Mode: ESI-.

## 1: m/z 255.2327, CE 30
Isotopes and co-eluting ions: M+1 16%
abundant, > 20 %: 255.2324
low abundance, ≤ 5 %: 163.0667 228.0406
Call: Best ion formula, uncertain: C16H31O2-. A better scan would help confirm this. RT = 12.1 min

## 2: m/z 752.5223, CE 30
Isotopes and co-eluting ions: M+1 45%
abundant, > 20 %: 279.2322 [C18H31O2-] 281.2486 [C18H33O2-]
less abundant, 5–20 %: 154.0276 [C3H9NO4P-] 277.2169 [C18H29O2-] 278.2188 279.2687 [C19H35O-] 280.2366 305.2496 306.2529
low abundance, ≤ 5 %: 99.8959 268.2358
Call: Likely formula C42H76NO8P ([M-H]-, ion C42H75NO8P-). (p = 0.98). RT = 12.0 min.
Candidates for C42H76NO8P [M-H]-, with the chance of each: CCCCCC=CCC=CCCCCCCCC(=O)OCC(COP(=O)(O)OCCNC)OC(=O)CCCCCCCC=CCC=CCCCCC (26%); other (74%)

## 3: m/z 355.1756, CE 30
abundant, > 20 %: 59.0139 [C2H3O2-] 62.9595 296.0417
Call: Best ion formula, uncertain: C18H27O7-. (p = 0.71) The spectrum may be mixed. RT = 12.0 min

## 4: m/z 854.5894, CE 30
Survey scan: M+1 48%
abundant, > 20 %: 269.2480 [C17H33O2-] 277.2188 279.2333 [C18H31O2-] 281.2500 305.2485 [C20H33O2-]
less abundant, 5–20 %: 234.1173 295.2609 303.2329 [C20H31O2-] 603.0245 669.9525 745.7275 794.5580
Call: Likely formula C45H82NO8P ([M+CH3COO]-, ion C47H85NO10P-). Likely class: Glycerophospholipids. (p = 0.71). RT = 12.0 min

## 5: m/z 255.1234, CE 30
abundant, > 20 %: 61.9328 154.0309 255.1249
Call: Best ion formula, uncertain: C13H19O5-. A better scan would help confirm this. The spectrum may be mixed. RT = 12.0 min

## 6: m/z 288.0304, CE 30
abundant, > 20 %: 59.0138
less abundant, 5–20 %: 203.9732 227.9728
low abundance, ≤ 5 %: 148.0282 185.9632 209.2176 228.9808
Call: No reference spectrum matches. Formula candidates: C11H12Cl2N3O2-, score 0.44. The spectrum may be mixed. RT = 12.0 min

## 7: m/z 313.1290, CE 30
abundant, > 20 %: 59.0139 [C2H3O2-] 87.0094 [C3H3O3-] 91.0220 201.0488 255.1971
Call: Best ion formula, uncertain: C15H21O7-. A better scan would help confirm this. (p = 0.88) The spectrum may be mixed. RT = 12.0 min

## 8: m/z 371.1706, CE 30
abundant, > 20 %: 59.0139 [C2H3O2-] 89.9610 221.0227 282.8281
Call: Best ion formula, uncertain: C18H27O8-. (p = 0.83) The spectrum may be mixed. RT = 12.0 min

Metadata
Species: Caenorhabditis elegans
Mass spectrometer: Thermo Orbitrap ID-X Tribrid
Medium: NGM plates with OP50, 51 mM NaCl
Material: whole worms (day 1 adults)
Time: day 1 adult
Genotype: wild type
Method: negative mode lipidomics, C18
Sample: sample source: C.Elegans tissue
Title: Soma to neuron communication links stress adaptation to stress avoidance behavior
